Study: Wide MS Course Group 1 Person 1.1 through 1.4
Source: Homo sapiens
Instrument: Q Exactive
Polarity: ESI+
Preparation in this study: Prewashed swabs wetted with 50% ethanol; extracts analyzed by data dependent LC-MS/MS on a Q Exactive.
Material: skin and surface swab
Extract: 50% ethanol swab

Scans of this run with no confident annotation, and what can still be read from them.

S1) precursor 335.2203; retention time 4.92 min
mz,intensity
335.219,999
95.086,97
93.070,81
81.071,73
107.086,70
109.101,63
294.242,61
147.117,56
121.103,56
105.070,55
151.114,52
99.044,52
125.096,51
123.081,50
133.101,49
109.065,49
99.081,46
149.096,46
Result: Likely formula C18H32O4 ([M+Na]+, ion C18H32NaO4+). A better scan would help confirm this.
Peak assignments: 93.070: C7H9+; 95.086: C7H11+; 99.044: C5H7O2+; 99.081: C6H11O+; 105.070: C8H9+; 107.086: C8H11+; 109.065: C7H9O+; 109.101: C8H13+; 123.081: C8H11O+; 125.096: C8H13O+; 133.101: C10H13+; 147.117: C11H15+; 149.096: C10H13O+; 335.219: C18H32NaO4+ precursor

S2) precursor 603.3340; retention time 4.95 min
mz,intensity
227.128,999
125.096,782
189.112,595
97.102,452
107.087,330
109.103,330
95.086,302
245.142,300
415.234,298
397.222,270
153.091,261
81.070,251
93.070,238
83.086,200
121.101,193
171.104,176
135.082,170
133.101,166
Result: Ion formula probably C30H51O12+.
Peak assignments: 81.070: C6H9+; 83.086: C6H11+; 93.070: C7H9+; 95.086: C7H11+; 97.102: C7H13+; 121.101: C9H13+; 125.096: C8H13O+; 133.101: C10H13+; 153.091: C9H13O2+; 189.112: C9H17O4+; 227.128: C12H19O4+; 397.222: C21H33O7+; 415.234: C21H35O8+

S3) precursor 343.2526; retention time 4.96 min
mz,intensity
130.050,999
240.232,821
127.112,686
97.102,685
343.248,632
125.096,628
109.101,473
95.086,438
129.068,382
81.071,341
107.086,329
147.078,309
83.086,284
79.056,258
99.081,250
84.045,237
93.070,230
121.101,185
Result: Low-mass fragments fit 130.050 C5H8NO3+, 127.112 C8H15O+, 125.096 C8H13O+, 121.101 C9H13+, 109.101 C8H13+, 107.086 C8H11+, 99.081 C6H11O+, 97.102 C7H13+, 95.086 C7H11+, 93.070 C7H9+, 84.045 C4H6NO+, 83.086 C6H11+.

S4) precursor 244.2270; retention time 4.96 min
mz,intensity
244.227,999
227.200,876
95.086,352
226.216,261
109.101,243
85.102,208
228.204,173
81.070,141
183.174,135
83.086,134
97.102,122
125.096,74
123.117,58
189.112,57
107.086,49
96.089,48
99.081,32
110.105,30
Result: Tentatively N-lauroylethanolamine, CCCCCCCCCCCC(=O)NCCO or a related isomer (C14H29NO2, [M+H]+).
Structure candidates for C14H29NO2 [M+H]+, most likely first: N-lauroylethanolamine, CCCCCCCCCCCC(=O)NCCO 52%; N-(3-hydroxypropyl)undecanamide, CCCCCCCCCCC(=O)NCCCO 11%; 2-aminoethyl dodecanoate, CCCCCCCCCCCC(=O)OCCN 5%; other 32%
Peak assignments: 81.070: C6H9+; 83.086: C6H11+; 85.102: C6H13+; 95.086: C7H11+; 97.102: C7H13+; 107.086: C8H11+; 109.101: C8H13+; 123.117: C9H15+; 125.096: C8H13O+; 183.174: C12H23O+ (C2H7NO lost); 226.216: C14H28NO+ (H2O lost); 227.200: C14H27O2+ (NH3 lost); 244.227: C14H30NO2+ precursor

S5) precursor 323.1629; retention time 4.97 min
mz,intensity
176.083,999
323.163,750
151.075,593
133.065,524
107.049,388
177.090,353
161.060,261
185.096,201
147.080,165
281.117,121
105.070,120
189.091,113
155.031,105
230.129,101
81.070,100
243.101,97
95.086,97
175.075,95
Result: Candidate ion formulas, none certain: C21H23O3+, score 0.47. Mass differences fit C3H6 to 281.117. Low-mass fragments fit 107.049 C7H7O+, 105.070 C8H9+, 95.086 C7H11+, 81.070 C6H9+.

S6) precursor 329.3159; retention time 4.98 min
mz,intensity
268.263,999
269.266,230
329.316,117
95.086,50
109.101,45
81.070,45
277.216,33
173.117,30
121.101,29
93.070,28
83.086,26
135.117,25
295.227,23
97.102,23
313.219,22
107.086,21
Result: Likely N,N-dimethyl-3-(tetradecanoylamino)propan-1-amine oxide, CCCCCCCCCCCCCC(=O)NCCC[N+](C)(C)[O-] or a close isomer (C19H40N2O2, [M+H]+). Likely class: Fatty Acyls.
Structure candidates for C19H40N2O2 [M+H]+, most likely first: N,N-dimethyl-3-(tetradecanoylamino)propan-1-amine oxide, CCCCCCCCCCCCCC(=O)NCCC[N+](C)(C)[O-] 71%; other 29%
Peak assignments: 81.070: C6H9+; 95.086: C7H11+; 109.101: C8H13+; 268.263: C17H34NO+ (C2H7NO lost); 329.316: C19H41N2O2+ precursor

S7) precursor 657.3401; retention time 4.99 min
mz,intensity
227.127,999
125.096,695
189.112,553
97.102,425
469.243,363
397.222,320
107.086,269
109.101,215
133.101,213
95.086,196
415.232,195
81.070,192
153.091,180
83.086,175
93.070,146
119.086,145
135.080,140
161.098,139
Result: Low-mass fragments fit 133.101 C10H13+, 125.096 C8H13O+, 119.086 C9H11+, 109.101 C8H13+, 107.086 C8H11+, 97.102 C7H13+, 95.086 C7H11+, 93.070 C7H9+, 83.086 C6H11+, 81.070 C6H9+.

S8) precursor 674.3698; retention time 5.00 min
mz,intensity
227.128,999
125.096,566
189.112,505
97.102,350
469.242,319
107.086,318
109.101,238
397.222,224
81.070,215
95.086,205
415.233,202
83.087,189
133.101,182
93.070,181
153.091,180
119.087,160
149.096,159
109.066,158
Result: Low-mass fragments fit 149.096 C10H13O+, 133.101 C10H13+, 125.096 C8H13O+, 109.101 C8H13+, 107.086 C8H11+, 97.102 C7H13+, 95.086 C7H11+, 93.070 C7H9+, 81.070 C6H9+.
